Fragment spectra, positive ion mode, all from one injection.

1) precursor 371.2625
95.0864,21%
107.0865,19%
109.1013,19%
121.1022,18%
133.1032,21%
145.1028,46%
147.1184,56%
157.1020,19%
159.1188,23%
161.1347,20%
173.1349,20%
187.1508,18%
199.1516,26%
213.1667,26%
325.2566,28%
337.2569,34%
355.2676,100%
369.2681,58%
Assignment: Precursor loses CH2O2 to 325.2566. Fragments with one fitting formula: 157.1020 C12H13+, 121.1022 C9H13+, 109.1013 C8H13+, 107.0865 C8H11+, 95.0864 C7H11+. No formula scored well. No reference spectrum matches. Eluted at 344 s.

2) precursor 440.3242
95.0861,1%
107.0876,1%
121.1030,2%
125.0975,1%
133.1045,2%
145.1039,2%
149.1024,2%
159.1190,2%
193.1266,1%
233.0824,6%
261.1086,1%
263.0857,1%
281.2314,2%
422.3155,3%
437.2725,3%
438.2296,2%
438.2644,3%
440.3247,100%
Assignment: Fragments with one fitting formula: 95.0861 C7H11+. No formula scored well. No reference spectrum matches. Eluted at 294 s.

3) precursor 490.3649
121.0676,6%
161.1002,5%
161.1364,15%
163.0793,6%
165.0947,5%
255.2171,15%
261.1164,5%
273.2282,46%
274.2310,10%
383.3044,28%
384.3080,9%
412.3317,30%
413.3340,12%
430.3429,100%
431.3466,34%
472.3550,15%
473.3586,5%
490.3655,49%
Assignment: Precursor loses H2O to 472.3550, C2H4O2 to 430.3429. Ranked ion formulas (unconfirmed): C28H48N3O4+, score 0.46. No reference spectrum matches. Eluted at 275 s.

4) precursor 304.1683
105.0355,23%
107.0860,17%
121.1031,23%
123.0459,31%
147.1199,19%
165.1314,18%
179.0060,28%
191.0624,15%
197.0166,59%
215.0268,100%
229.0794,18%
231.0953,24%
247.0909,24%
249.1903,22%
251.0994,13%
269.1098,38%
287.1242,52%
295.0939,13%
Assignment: Fragments with one fitting formula: 107.0860 C8H11+. No formula scored well. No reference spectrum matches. Eluted at 280 s.

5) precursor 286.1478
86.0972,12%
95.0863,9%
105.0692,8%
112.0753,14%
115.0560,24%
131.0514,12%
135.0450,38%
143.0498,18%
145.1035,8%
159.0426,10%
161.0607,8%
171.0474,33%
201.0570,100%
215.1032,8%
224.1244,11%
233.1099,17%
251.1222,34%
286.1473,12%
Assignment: Fragments with one fitting formula: 95.0863 C7H11+, 86.0972 C5H12N+. No formula scored well. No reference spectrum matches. Eluted at 336 s.

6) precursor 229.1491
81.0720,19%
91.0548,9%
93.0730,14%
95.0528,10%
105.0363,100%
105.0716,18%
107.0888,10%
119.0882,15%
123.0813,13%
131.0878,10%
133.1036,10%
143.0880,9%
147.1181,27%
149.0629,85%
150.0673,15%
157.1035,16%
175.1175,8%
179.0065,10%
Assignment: No formula scored well. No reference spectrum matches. Eluted at 257 s.

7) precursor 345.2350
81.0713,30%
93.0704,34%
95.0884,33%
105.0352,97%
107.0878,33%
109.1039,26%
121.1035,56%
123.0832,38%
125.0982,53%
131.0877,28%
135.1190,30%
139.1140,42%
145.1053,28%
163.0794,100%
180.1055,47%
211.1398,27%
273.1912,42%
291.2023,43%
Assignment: Precursor loses 3 H2O to 291.2023. Fragments with one fitting formula: 93.0704 C7H9+. No formula scored well. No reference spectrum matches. Eluted at 262 s.

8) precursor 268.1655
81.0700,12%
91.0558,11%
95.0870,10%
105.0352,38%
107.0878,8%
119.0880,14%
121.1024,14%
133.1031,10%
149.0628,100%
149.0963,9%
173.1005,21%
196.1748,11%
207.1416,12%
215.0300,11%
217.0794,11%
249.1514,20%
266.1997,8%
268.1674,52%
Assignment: Fragments with one fitting formula: 81.0700 C6H9+. No formula scored well. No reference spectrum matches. Eluted at 283 s.

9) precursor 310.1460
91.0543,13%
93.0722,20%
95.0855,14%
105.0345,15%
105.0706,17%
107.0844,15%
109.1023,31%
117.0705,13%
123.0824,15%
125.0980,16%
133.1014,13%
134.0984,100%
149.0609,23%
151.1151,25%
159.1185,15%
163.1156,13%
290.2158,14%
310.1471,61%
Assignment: Fragments with one fitting formula: 133.1014 C10H13+, 117.0705 C9H9+, 105.0706 C8H9+, 95.0855 C7H11+, 91.0543 C7H7+. No formula scored well. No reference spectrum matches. Eluted at 329 s.

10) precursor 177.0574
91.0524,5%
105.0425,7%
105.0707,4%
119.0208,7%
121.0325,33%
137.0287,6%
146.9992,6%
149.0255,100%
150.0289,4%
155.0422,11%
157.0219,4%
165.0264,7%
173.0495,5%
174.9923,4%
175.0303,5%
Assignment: Precursor loses C2H4 to 149.0255. Ranked ion formulas (unconfirmed): C7H13O3S+, score 0.19. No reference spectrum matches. Eluted at 311 s.

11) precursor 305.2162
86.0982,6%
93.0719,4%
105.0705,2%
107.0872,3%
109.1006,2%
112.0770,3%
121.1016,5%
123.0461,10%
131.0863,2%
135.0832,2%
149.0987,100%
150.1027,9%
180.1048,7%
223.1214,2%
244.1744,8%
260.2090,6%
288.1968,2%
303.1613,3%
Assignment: Ranked ion formulas (unconfirmed): C16H33O3S+, score 0.36. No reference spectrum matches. Eluted at 301 s.

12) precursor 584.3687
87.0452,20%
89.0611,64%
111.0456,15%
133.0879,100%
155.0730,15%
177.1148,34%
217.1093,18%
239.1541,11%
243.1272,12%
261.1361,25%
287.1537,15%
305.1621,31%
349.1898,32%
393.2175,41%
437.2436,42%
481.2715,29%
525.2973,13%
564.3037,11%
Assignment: Precursor loses C3H9N to 525.2973. Fragments with one fitting formula: 87.0452 C4H7O2+. No formula scored well. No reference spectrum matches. Eluted at 226 s.

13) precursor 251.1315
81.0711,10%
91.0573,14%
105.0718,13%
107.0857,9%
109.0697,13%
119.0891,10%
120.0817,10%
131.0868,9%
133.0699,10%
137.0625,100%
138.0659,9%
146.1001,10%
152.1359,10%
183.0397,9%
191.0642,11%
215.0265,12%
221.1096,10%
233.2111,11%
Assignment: Fragments with one fitting formula: 120.0817 C8H10N+, 107.0857 C8H11+. Ranked ion formulas (unconfirmed): C11H23O4S+, score 0.10. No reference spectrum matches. Eluted at 255 s.

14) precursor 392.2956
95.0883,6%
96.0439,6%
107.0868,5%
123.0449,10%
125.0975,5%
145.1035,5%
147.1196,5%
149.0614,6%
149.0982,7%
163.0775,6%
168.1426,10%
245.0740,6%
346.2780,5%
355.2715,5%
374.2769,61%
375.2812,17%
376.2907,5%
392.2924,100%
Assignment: Fragments with one fitting formula: 123.0449 C7H7O2+. No formula scored well. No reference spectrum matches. Eluted at 315 s.

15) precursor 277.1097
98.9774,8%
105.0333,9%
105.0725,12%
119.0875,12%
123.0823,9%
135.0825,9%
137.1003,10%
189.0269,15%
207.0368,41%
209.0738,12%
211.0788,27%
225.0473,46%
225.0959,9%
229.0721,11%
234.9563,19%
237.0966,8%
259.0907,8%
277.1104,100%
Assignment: No formula scored well. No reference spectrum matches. Eluted at 233 s.

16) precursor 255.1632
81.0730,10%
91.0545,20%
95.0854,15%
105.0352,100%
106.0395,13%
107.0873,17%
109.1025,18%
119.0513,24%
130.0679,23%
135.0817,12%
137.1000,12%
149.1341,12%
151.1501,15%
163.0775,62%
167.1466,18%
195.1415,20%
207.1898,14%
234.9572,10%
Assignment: Precursor loses C2H4O2 to 195.1415. Fragments with one fitting formula: 95.0854 C7H11+, 91.0545 C7H7+. No formula scored well. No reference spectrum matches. Eluted at 299 s.

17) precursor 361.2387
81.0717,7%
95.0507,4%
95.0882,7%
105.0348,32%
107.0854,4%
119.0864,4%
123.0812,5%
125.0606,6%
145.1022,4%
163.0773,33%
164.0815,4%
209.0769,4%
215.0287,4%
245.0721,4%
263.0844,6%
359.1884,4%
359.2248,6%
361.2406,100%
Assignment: Fragments with one fitting formula: 145.1022 C11H13+, 125.0606 C7H9O2+, 123.0812 C8H11O+, 119.0864 C9H11+, 107.0854 C8H11+. No formula scored well. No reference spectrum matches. Eluted at 341 s.

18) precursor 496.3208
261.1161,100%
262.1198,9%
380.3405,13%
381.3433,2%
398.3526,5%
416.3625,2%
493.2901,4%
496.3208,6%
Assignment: Ranked ion formulas (unconfirmed): C26H46N3O4S+, score 0.11. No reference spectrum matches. Eluted at 264 s.

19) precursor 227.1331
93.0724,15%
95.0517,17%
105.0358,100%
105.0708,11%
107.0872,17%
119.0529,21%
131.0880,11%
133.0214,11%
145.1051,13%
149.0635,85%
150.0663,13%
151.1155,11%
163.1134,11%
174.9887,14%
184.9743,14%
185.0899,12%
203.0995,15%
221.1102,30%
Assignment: Fragments with one fitting formula: 105.0708 C8H9+. No formula scored well. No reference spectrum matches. Eluted at 250 s.

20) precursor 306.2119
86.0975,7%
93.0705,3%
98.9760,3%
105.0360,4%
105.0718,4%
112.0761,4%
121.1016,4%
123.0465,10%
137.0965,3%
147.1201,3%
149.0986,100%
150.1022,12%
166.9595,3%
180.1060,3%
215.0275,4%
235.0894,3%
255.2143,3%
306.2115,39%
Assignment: Fragments with one fitting formula: 86.0975 C5H12N+. Ranked ion formulas (unconfirmed): C15H32NO3S+, score 0.16. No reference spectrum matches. Eluted at 300 s.

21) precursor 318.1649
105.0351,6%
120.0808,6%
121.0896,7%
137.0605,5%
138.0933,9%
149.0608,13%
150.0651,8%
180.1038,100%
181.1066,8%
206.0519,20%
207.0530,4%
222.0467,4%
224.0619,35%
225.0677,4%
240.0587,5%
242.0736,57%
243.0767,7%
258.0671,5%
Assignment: Ion formula probably C13H24N3O6+. The call may need more than this one scan. Much of the strong signal is not assigned to this ion. Eluted at 323 s.

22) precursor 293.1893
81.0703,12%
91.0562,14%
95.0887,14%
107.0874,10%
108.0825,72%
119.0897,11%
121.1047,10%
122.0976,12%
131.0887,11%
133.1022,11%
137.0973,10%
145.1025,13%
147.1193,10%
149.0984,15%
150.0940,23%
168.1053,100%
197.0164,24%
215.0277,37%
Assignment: Fragments with one fitting formula: 133.1022 C10H13+, 81.0703 C6H9+. No formula scored well. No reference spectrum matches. Eluted at 304 s.

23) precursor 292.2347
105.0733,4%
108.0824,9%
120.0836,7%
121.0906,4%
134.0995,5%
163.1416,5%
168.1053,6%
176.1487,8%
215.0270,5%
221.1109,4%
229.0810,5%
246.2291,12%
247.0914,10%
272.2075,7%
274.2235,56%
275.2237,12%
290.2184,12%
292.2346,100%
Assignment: Precursor loses H2O to 274.2235, CH2O2 to 246.2291. No formula scored well. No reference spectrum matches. Eluted at 254 s.

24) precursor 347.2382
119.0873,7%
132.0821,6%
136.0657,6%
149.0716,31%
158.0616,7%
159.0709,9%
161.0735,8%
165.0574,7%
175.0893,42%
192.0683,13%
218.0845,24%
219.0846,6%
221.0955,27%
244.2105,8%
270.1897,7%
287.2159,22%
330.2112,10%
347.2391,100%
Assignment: Precursor loses NH3 to 330.2112, C2H4O2 to 287.2159. Ranked ion formulas (unconfirmed): C17H35N2O3S+, score 0.28. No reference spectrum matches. Eluted at 315 s.

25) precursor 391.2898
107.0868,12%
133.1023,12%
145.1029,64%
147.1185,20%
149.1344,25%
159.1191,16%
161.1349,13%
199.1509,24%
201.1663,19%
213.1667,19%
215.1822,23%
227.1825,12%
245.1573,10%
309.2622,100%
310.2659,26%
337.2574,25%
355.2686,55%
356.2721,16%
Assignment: Precursor loses 2 H2O to 355.2686, 3 H2O to 337.2574. No formula scored well. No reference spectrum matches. Eluted at 337 s.

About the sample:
Source: Homo sapiens
Instrument: impact
Study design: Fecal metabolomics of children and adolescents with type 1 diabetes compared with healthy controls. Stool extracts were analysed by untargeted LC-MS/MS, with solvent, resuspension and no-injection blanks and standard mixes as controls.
Sample metadata: method: C18 reverse phase, positive ESI, Bruker Maxis Impact; extract: methanol-water (1:1); clinical group: healthy; material: feces
Study: SEED Grants - - Fecal
